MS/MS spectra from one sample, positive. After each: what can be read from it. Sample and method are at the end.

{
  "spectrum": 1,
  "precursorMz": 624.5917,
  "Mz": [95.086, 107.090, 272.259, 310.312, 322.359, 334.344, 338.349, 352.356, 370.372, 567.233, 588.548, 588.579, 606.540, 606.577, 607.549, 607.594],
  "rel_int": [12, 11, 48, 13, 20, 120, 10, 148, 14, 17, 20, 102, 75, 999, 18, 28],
  "assignment": ["", "", "C16H34NO2+", "", "", "C23H44N+", "", "C23H46NO+", "", "", "", "", "", "C39H76NO3+ loss of H2O", "", ""]
}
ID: A weak lead: Cer 39:1;O3, C39H77NO4, [M+H]+. Confidence 0.53. RT = 12.3 min

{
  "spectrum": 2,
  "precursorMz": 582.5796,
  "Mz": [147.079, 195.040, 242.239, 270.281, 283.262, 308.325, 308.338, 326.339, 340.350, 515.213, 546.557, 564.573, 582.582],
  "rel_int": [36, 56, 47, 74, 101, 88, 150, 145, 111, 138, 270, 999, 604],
  "assignment": ["", "", "", "C17H36NO+", "C18H35O2+", "", "", "C21H44NO+", "", "", "C37H72NO+ loss of 2 H2O", "C37H74NO2+ loss of H2O", "C37H76NO3+ (precursor)"]
}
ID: A weak lead: Cer 37:0;O2, C37H75NO3, [M+H]+. Confidence 0.57. RT = 12.3 min

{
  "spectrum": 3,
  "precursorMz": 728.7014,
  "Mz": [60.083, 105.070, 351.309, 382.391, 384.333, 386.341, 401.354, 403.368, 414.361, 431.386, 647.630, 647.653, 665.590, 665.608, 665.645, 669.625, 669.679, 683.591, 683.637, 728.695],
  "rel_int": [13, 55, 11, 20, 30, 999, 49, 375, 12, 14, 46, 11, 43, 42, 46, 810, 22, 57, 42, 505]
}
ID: Precursor loses C3H9N to 669.625. Fragments with one fitting formula: 105.070 C8H9+. Formula candidates: C47H90N3O2+, score 0.46. RT = 12.4 min

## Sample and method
Source given for the study: unidentified soil organisms
MS platform: TripleTOF 5600
Study design: Untargeted metabolomics of soil samples was used to study how soil metabolites change under different nitrogen deposition conditions.
Run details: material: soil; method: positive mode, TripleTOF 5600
Dataset: Nitrogen deposition soil samples
Repository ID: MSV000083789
